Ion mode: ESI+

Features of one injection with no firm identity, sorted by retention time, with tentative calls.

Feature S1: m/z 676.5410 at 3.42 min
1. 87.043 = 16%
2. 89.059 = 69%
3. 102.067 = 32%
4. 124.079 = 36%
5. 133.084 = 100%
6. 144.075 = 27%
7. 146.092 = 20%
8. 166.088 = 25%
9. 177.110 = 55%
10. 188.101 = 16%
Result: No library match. Formula: undetermined. By mass alone: 146.092 C5H12N3O2+, 87.043 C4H7O2+.

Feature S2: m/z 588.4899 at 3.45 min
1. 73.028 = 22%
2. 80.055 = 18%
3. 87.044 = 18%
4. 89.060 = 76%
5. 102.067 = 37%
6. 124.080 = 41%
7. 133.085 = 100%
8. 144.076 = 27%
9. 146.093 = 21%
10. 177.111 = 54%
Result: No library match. Formula: undetermined. By mass alone: 89.060 C4H9O2+, 87.044 C4H7O2+, 73.028 C3H5O2+. Often a marker: 89.060 (polyethylene glycol unit); isomers are possible.

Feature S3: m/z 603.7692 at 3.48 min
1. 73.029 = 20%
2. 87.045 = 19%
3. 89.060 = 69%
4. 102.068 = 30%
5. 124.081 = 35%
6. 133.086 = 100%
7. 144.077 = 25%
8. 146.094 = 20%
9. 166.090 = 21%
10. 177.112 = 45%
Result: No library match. Formula: undetermined. By mass alone: 144.077 C5H10N3O2+, 89.060 C4H9O2+, 87.045 C4H7O2+, 73.029 C3H5O2+. Often a marker: 89.060 (polyethylene glycol unit); isomers are possible.

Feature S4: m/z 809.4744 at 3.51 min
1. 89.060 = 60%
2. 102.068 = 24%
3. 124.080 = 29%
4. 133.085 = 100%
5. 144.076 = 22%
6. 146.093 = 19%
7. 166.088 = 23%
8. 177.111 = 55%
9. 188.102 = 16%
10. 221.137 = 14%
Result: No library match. Formula: undetermined. By mass alone: 144.076 C5H10N3O2+, 89.060 C4H9O2+. Often a marker: 89.060 (polyethylene glycol unit); isomers are possible.

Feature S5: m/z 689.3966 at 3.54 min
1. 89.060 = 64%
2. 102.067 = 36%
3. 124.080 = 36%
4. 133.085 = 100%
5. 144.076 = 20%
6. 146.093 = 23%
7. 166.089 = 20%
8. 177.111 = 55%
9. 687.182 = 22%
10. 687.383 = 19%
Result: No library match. Formula: undetermined. By mass alone: 89.060 C4H9O2+. Often a marker: 89.060 (polyethylene glycol unit); isomers are possible.

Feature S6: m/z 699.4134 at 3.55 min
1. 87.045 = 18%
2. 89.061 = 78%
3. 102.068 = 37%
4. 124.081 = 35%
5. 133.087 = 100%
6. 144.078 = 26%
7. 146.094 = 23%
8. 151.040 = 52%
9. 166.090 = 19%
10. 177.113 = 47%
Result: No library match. Formula: undetermined. By mass alone: 133.087 C6H13O3+, 89.061 C4H9O2+, 87.045 C4H7O2+. Often a marker: 133.087 (polyethylene glycol unit), 89.061 (polyethylene glycol unit); isomers are possible.

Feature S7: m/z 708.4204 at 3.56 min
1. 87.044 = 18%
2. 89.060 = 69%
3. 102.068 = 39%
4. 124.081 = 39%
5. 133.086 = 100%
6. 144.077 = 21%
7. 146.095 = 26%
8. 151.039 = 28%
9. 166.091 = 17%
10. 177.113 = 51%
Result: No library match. Formula: undetermined. By mass alone: 89.060 C4H9O2+, 87.044 C4H7O2+. Often a marker: 89.060 (polyethylene glycol unit); isomers are possible.

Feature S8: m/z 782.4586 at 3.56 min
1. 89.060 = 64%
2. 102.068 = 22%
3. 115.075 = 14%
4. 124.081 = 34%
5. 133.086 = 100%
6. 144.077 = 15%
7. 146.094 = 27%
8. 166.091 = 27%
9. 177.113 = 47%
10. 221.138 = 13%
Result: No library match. Formula: undetermined. By mass alone: 133.086 C6H13O3+, 89.060 C4H9O2+. Often a marker: 133.086 (polyethylene glycol unit), 89.060 (polyethylene glycol unit); isomers are possible.

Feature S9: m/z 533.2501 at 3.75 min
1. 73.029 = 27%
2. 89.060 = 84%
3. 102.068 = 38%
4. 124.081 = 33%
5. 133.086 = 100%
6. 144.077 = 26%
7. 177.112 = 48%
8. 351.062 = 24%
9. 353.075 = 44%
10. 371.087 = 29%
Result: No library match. Formula: undetermined. By mass alone: 89.060 C4H9O2+, 73.029 C3H5O2+. Often a marker: 89.060 (polyethylene glycol unit); isomers are possible.

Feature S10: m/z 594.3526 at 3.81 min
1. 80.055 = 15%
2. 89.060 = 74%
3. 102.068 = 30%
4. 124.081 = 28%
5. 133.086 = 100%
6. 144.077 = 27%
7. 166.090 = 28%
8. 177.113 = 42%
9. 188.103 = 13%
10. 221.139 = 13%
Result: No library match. Formula: undetermined. By mass alone: 89.060 C4H9O2+. Often a marker: 89.060 (polyethylene glycol unit); isomers are possible.

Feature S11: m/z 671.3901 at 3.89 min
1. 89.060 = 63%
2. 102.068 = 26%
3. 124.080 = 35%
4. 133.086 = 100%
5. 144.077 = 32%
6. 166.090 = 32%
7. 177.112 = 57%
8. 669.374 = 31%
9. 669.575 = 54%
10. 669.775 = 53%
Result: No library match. Formula: undetermined. By mass alone: 89.060 C4H9O2+. Often a marker: 89.060 (polyethylene glycol unit); isomers are possible.

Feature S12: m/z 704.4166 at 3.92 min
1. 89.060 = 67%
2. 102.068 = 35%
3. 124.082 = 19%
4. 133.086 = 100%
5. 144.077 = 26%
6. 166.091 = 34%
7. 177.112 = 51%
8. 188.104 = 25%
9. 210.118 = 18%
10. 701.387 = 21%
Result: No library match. Formula: undetermined. By mass alone: 144.077 C5H10N3O2+, 89.060 C4H9O2+. Often a marker: 89.060 (polyethylene glycol unit); isomers are possible.

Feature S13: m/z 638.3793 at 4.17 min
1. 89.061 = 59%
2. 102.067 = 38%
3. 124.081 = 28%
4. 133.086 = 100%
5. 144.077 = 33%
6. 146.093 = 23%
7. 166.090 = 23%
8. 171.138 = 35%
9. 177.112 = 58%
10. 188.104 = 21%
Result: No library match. Formula: undetermined. By mass alone: 89.061 C4H9O2+. Often a marker: 89.061 (polyethylene glycol unit); isomers are possible.

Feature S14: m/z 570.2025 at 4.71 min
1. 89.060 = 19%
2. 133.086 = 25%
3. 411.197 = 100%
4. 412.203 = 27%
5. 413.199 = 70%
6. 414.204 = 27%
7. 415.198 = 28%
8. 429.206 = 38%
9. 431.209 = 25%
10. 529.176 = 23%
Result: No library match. Formula: undetermined. By mass alone: 89.060 C4H9O2+. Often a marker: 89.060 (polyethylene glycol unit); isomers are possible.

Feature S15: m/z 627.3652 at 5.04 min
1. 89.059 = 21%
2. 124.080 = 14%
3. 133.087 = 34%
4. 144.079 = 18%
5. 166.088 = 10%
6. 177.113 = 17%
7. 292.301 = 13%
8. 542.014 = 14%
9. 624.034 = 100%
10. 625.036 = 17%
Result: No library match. Formula: undetermined. By mass alone: 133.087 C6H13O3+, 89.059 C4H9O2+. Often a marker: 133.087 (polyethylene glycol unit), 89.059 (polyethylene glycol unit); isomers are possible.
